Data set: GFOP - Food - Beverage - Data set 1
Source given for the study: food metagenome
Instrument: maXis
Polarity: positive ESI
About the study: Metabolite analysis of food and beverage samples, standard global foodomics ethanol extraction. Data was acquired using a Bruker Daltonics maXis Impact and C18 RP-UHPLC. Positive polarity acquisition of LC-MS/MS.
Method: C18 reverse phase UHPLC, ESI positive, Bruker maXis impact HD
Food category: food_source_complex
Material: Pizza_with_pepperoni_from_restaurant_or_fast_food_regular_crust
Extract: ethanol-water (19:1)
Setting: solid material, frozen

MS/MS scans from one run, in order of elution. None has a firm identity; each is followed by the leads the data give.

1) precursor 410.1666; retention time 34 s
[125.0236, 100] "C6H5O3+" / [125.0597, 13] "C7H9O2+" / [127.0372, 3] / [149.0593, 14] "C9H9O2+" / [166.0860, 3] / [167.0680, 4] / [177.0545, 31] "C10H9O3+" / [178.0554, 4] / [195.0644, 49] "C10H11O4+" / [196.0683, 5] / [213.0750, 10] "C10H13O5+ (C6H15NO6 lost)" / [222.0417, 4] / [231.0874, 13] "C10H15O6+ (C6H13NO5 lost)" / [232.0919, 4]
-> Ion formula probably C16H28NO11+. (p = 0.65).
Structure candidates for C16H24O11 [M+NH4]+, most likely first: 13% Shanzhiside, CC1(O)CC(O)C2C(C(=O)O)=COC(OC3OC(CO)C(O)C(O)C3O)C21; 7% CC1C(O)C2OC(=O)C3C(OC4OC(CO)C(O)C(O)C4O)OCC1(O)C23; 4% Caryoptosidic acid, CC1(O)C(O)CC2C(C(=O)O)=COC(OC3OC(CO)C(O)C(O)C3O)C21; 76% other

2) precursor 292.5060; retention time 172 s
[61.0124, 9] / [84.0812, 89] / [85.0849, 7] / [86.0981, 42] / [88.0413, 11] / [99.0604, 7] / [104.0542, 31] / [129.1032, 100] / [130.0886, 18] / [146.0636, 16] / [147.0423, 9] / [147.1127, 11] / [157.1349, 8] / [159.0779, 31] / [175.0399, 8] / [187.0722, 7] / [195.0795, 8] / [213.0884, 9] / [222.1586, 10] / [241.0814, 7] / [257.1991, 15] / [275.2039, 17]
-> By mass alone: 88.0413 C3H6NO2+, 86.0981 C5H12N+, 84.0812 C5H10N+. Commonly read as 86.0981 (leucine or isoleucine immonium), 84.0812 (lysine or pipecolate immonium), though other structures fit. No confident formula. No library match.

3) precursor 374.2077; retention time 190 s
[84.0823, 35] "C5H10N+" / [86.0972, 38] "C5H12N+" / [98.0604, 12] "C5H8NO+" / [104.0535, 74] / [106.0469, 4] / [110.0739, 8] / [120.0826, 7] "C8H10N+" / [129.1023, 100] "C6H13N2O+" / [130.0868, 11] "C6H12NO2+" / [146.0640, 73] / [147.0628, 5] / [147.1131, 17] "C6H15N2O2+" / [148.0627, 4] "C5H10NO4+" / [157.1346, 9] "C8H17N2O+" / [159.0773, 24] "C6H11N2O3+" / [174.0594, 28] / [187.0707, 16] "C7H11N2O4+ (C13H17N lost)" / [213.0834, 5] / [241.0838, 4] / [257.1992, 6] / [258.1795, 9] / [275.2059, 36]
-> Ion formula probably C20H28N3O4+. Another ion of the same compound would help confirm this. (p = 0.77)

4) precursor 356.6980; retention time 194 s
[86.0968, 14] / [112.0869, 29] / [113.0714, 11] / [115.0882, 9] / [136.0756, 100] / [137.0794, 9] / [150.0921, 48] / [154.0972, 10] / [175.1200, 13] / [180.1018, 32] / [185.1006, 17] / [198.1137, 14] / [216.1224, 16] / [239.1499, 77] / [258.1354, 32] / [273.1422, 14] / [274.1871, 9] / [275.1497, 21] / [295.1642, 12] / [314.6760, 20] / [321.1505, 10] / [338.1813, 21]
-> By mass alone: 115.0882 C5H11N2O+, 86.0968 C5H12N+. No confident formula. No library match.

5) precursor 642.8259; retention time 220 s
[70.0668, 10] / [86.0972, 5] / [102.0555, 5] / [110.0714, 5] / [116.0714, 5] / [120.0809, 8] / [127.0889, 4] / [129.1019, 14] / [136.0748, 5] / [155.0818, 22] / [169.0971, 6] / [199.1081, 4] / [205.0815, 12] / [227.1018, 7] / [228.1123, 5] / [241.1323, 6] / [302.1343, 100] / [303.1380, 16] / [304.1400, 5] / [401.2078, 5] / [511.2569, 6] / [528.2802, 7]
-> By mass alone: 86.0972 C5H12N+, 70.0668 C4H8N+. No confident formula. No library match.

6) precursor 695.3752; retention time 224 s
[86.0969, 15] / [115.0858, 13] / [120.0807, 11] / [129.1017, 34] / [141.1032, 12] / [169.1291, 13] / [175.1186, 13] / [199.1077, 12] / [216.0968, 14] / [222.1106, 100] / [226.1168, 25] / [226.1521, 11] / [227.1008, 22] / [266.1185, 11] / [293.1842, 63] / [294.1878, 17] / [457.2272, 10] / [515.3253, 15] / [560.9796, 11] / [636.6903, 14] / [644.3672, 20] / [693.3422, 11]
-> By mass alone: 115.0858 C5H11N2O+, 86.0969 C5H12N+. No confident formula. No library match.

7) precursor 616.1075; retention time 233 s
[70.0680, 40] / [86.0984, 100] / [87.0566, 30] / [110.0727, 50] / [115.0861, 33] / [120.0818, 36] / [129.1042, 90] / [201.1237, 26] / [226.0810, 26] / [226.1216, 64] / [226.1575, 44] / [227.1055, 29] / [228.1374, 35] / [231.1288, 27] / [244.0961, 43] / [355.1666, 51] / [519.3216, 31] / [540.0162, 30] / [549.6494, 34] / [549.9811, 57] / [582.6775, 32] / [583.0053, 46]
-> By mass alone: 129.1042 C6H13N2O+, 120.0818 C8H10N+, 115.0861 C5H11N2O+, 87.0566 C3H7N2O+, 86.0984 C5H12N+. Commonly read as 120.0818 (phenylalanine immonium), 86.0984 (leucine or isoleucine immonium), though other structures fit. Candidate ion formulas, none certain: C18H28N5O15P2+, score 0.09. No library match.

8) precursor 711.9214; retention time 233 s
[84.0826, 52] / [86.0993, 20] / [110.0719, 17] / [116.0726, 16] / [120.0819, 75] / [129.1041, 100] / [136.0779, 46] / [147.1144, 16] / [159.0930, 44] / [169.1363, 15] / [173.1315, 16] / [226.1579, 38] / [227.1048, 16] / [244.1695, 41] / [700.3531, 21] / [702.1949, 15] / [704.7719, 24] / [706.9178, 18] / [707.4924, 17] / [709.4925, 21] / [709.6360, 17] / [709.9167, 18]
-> By mass alone: 129.1041 C6H13N2O+, 120.0819 C8H10N+, 116.0726 C5H10NO2+, 84.0826 C5H10N+. Commonly read as 120.0819 (phenylalanine immonium), 84.0826 (lysine or pipecolate immonium), though other structures fit. No confident formula. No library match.
